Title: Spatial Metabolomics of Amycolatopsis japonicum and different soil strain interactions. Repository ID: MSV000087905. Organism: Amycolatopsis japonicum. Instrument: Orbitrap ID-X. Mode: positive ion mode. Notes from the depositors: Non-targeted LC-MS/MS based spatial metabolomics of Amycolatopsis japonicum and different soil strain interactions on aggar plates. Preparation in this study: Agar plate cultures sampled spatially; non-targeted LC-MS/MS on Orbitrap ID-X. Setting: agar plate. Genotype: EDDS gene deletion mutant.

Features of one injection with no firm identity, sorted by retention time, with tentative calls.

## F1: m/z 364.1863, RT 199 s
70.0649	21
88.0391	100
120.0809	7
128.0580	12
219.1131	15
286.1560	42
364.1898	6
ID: [M+H]+ of C18H25N3O5; a weak lead is Thr-Pro-Phe, CC(O)C(N)C(=O)N1CCCC1C(=O)NC(Cc1ccccc1)C(=O)O or something close to it. This scan alone may not settle the call. Confidence 0.53.
Peak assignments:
- m/z 70.0649 C4H8N+
- m/z 88.0391 C3H6NO2+
- m/z 120.0809 C8H10N+
- m/z 219.1131 C12H15N2O2+
- m/z 364.1898 C18H26N3O5+ precursor
Chance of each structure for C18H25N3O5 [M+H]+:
- Thr-Pro-Phe, CC(O)C(N)C(=O)N1CCCC1C(=O)NC(Cc1ccccc1)C(=O)O 0.53
- none of these 0.47

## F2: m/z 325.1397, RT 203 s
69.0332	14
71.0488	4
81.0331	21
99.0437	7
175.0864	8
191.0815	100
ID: [M+H]+ of C15H20N2O6, probably Quinoxalinedione + 2Methyl +, Cc1cc2[nH]c(=O)c(=O)n(CC(O)C(O)C(O)CO)c2cc1C. Confidence 0.84.
Peak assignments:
- m/z 69.0332 C4H5O+
- m/z 71.0488 C4H7O+
- m/z 81.0331 C5H5O+
- m/z 99.0437 C5H7O2+
- m/z 175.0864 C10H11N2O+
- m/z 191.0815 C10H11N2O2+
Chance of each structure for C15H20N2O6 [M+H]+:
- Quinoxalinedione + 2Methyl +, Cc1cc2[nH]c(=O)c(=O)n(CC(O)C(O)C(O)CO)c2cc1C 0.84
- none of these 0.16

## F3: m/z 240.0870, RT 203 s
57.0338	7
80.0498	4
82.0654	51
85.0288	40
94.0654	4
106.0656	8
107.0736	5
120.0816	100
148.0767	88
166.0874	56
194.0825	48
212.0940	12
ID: The ion is C11H14NO5+.

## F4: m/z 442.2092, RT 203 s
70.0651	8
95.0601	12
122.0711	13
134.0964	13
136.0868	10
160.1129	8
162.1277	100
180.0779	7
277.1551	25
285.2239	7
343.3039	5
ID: Ranked ion formulas (unconfirmed): C22H28N5O5+, score 0.47. By mass alone: 162.1277 C11H16N+, 136.0868 C7H10N3+, 134.0964 C9H12N+, 122.0711 C6H8N3+, 95.0601 C5H7N2+, 70.0651 C4H8N+.

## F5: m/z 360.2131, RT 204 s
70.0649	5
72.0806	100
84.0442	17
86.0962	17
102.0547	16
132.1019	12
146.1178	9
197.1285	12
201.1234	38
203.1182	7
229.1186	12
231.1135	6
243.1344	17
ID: [M+H]+ of C16H29N3O6; a weak lead is Glu-Val-Leu, CC(C)CC(NC(=O)C(NC(=O)C(N)CCC(=O)O)C(C)C)C(=O)O or something close to it. Confidence 0.52.
Peak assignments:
- m/z 70.0649 C4H8N+
- m/z 72.0806 C4H10N+
- m/z 84.0442 C4H6NO+
- m/z 86.0962 C5H12N+
- m/z 102.0547 C4H8NO2+
- m/z 132.1019 C6H14NO2+
- m/z 146.1178 C7H16NO2+
- m/z 197.1285 C10H17N2O2+
- m/z 201.1234 C9H17N2O3+
- m/z 229.1186 C10H17N2O4+
- m/z 231.1135 C13H15N2O2+
- m/z 243.1344 C11H19N2O4+
Chance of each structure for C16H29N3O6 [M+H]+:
- Glu-Val-Ile, CCC(C)C(NC(=O)C(NC(=O)C(N)CCC(=O)O)C(C)C)C(=O)O 0.30
- Glu-Val-Leu, CC(C)CC(NC(=O)C(NC(=O)C(N)CCC(=O)O)C(C)C)C(=O)O 0.10
- none of these 0.60

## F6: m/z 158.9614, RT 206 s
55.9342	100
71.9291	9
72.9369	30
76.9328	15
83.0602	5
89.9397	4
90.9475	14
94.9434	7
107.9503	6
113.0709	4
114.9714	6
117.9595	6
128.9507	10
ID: Reads as inorganic or metal-containing ion. Confidence 0.80.

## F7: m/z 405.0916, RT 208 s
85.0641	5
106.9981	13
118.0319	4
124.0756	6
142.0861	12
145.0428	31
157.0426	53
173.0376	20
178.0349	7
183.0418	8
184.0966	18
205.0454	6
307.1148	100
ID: [M+H]+ of C12H25N2O7PS2, probably CSSCCNC(=O)CCNC(=O)C(O)C(C)(C)COP(=O)(O)O. Confidence 0.74.
Peak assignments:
- m/z 85.0641 C5H9O+
- m/z 118.0319 C4H8NOS+
- m/z 124.0756 C7H10NO+
- m/z 142.0861 C7H12NO2+
- m/z 145.0428 C5H9N2OS+
- m/z 157.0426 C6H9N2OS+
- m/z 173.0376 C6H9N2O2S+
- m/z 184.0966 C9H14NO3+
- m/z 307.1148 C12H23N2O3S2+
Chance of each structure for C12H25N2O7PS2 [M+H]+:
- CSSCCNC(=O)CCNC(=O)C(O)C(C)(C)COP(=O)(O)O 0.74
- none of these 0.26

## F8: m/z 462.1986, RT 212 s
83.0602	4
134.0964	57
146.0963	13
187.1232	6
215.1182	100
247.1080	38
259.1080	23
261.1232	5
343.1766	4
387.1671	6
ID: By mass alone: 146.0963 C10H12N+, 134.0964 C9H12N+.

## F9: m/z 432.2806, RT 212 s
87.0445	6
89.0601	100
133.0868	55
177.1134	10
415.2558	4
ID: [M+NH4]+ of C18H38O10, probably Nonaethylene glycol, OCCOCCOCCOCCOCCOCCOCCOCCOCCO. Class: Organooxygen compounds. Confidence 0.88.
Peak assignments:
- m/z 87.0445 C4H7O2+
- m/z 89.0601 C4H9O2+
- m/z 133.0868 C6H13O3+
Chance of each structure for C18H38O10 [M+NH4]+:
- Nonaethylene glycol, OCCOCCOCCOCCOCCOCCOCCOCCOCCO 0.88
- none of these 0.12

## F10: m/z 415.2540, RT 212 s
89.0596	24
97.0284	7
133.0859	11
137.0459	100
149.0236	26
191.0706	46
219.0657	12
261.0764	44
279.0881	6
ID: Best ion formula, uncertain: C18H39O10+. This scan alone may not settle the call.

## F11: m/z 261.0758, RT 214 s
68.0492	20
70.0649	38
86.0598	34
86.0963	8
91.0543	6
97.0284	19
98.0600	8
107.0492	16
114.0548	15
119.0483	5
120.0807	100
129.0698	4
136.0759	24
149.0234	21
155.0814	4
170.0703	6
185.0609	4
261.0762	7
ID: By mass alone: 114.0548 C5H8NO2+, 107.0492 C7H7O+, 98.0600 C5H8NO+, 97.0284 C5H5O2+, 91.0543 C7H7+, 86.0963 C5H12N+, 86.0598 C4H8NO+, 70.0649 C4H8N+, 68.0492 C4H6N+.

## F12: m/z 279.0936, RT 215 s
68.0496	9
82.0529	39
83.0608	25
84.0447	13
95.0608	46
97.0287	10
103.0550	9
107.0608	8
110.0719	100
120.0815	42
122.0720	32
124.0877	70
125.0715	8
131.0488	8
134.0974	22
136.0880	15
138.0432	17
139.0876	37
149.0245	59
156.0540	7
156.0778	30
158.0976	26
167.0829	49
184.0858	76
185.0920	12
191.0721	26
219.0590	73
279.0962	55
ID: By mass alone: 97.0287 C5H5O2+, 95.0608 C5H7N2+, 84.0447 C4H6NO+, 83.0608 C4H7N2+, 68.0496 C4H6N+.

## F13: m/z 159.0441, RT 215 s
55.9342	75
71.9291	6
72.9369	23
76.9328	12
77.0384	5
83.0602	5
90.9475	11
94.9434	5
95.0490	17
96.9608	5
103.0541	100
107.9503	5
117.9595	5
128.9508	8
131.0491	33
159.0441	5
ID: Likely formula C10H6O2 ([M+H]+, ion C10H7O2+).

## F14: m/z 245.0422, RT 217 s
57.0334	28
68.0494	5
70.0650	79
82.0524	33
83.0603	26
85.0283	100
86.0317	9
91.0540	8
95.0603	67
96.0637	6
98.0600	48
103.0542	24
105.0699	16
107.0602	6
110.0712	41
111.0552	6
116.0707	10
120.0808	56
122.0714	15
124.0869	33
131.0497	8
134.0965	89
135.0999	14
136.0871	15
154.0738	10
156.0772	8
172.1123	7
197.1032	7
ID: Ranked ion formulas (unconfirmed): C9H13N2O2S2+, score 0.13. By mass alone: 136.0871 C7H10N3+, 124.0869 C6H10N3+, 122.0714 C6H8N3+, 116.0707 C5H10NO2+, 111.0552 C5H7N2O+, 110.0712 C5H8N3+, 107.0602 C6H7N2+, 105.0699 C8H9+, 103.0542 C8H7+, 98.0600 C5H8NO+, 95.0603 C5H7N2+, 91.0540 C7H7+, 85.0283 C4H5O2+, 83.0603 C4H7N2+, 70.0650 C4H8N+, 68.0494 C4H6N+, 57.0334 C3H5O+.

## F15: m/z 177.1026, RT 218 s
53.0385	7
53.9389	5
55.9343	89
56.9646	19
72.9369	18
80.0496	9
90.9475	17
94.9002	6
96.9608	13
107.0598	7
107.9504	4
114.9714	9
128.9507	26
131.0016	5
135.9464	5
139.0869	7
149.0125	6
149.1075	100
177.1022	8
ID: Best ion formula, uncertain: C10H13N2O+. Much of the strong signal is not assigned to this ion.

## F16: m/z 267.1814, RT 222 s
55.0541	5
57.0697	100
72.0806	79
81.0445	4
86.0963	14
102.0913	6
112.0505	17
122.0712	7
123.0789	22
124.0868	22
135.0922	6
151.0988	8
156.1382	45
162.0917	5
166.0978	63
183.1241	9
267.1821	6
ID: Best ion formula, uncertain: C13H23N4O2+. Confidence 0.65.
Peak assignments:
- m/z 55.0541 C4H7+
- m/z 57.0697 C4H9+
- m/z 72.0806 C4H10N+
- m/z 81.0445 C4H5N2+
- m/z 86.0963 C5H12N+
- m/z 102.0913 C5H12NO+
- m/z 112.0505 C4H6N3O+
- m/z 122.0712 C6H8N3+
- m/z 123.0789 C6H9N3+•
- m/z 124.0868 C6H10N3+
- m/z 135.0922 C8H11N2+
- m/z 156.1382 C9H18NO+
- m/z 162.0917 C10H12NO+
- m/z 166.0978 C8H12N3O+
- m/z 183.1241 C8H15N4O+
- m/z 267.1821 C13H23N4O2+ precursor

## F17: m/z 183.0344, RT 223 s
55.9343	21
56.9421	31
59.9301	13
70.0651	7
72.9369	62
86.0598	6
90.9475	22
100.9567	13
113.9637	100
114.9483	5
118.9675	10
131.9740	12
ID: Reads as inorganic or metal-containing ion. Confidence 0.80.

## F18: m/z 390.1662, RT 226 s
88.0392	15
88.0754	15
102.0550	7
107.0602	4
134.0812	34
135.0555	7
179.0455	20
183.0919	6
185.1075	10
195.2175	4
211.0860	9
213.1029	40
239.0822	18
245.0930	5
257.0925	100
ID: By mass alone: 134.0812 C5H12NO3+, 102.0550 C4H8NO2+, 88.0754 C4H10NO+, 88.0392 C3H6NO2+.

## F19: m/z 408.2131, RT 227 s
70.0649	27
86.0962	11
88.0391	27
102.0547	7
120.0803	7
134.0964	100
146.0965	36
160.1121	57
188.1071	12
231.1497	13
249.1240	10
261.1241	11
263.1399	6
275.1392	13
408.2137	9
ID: Likely formula C20H29N3O6 ([M+H]+, ion C20H30N3O6+). Class: Carboxylic acids and derivatives. This scan alone may not settle the call. Confidence 0.85.
Peak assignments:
- m/z 70.0649 C4H8N+
- m/z 86.0962 C5H12N+
- m/z 88.0391 C3H6NO2+
- m/z 102.0547 C4H8NO2+
- m/z 120.0803 C8H10N+
- m/z 134.0964 C9H12N+
- m/z 146.0965 C10H12N+
- m/z 160.1121 C11H14N+
- m/z 188.1071 C12H14NO+
- m/z 231.1497 C14H19N2O+
- m/z 249.1240 C13H17N2O3+
- m/z 261.1241 C14H17N2O3+
- m/z 275.1392 C15H19N2O3+
- m/z 408.2137 C20H30N3O6+ precursor
Chance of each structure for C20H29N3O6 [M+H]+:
- CC(C)CC(NC(=O)CCC(NC(=O)C(N)Cc1ccccc1)C(=O)O)C(=O)O (in silico) 0.13
- none of these 0.87
